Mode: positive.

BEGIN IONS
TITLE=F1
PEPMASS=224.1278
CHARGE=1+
57.0707 9 C4H9+ (C8H9NO3 lost)
58.0660 14 C3H8N+ (C9H10O3 lost)
60.0816 9 C3H10N+ (C9H8O3 lost)
69.0706 8 C5H9+ (C7H9NO3 lost)
81.0703 4 C6H9+ (C6H9NO3 lost)
83.0860 7 C6H11+ (C6H7NO3 lost)
93.0703 15 C7H9+ (C5H9NO3 lost)
95.0860 8 C7H11+ (C5H7NO3 lost)
97.1014 4 C7H13+ (C5H5NO3 lost)
109.1014 10 C8H13+ (C4H5NO3 lost)
121.0649 16 C8H9O+ (C4H9NO2 lost)
123.0806 5 C8H11O+ (C4H7NO2 lost)
123.1169 4
149.1322 4 C11H17+ (CHNO3 lost)
165.0544 43 C9H9O3+ (C3H9N lost)
166.0576 5
169.0857 4 C9H13O3+ (C3H5N lost)
224.1277 100 precursor
END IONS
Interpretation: Best ion formula, uncertain: C12H18NO3+. The call may need more than this one scan. Confidence 0.84. Retention time: 11.4 min. CE 30.

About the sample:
Source: Cricetulus griseus
Instrument: Thermo Q Exactive Orbitrap
Run details: extract: acidified chloroform/methanol (1:2); material: Golgi membrane from CHO cells; chromatography: Reversed phase; ACQUITY BEH C8 column (2.1 × 100 mm, 1.7 µm); Golgi membrane sample
Data set: Analysis of short chain phosphatidylcholine (PC) on the Golgi membrane
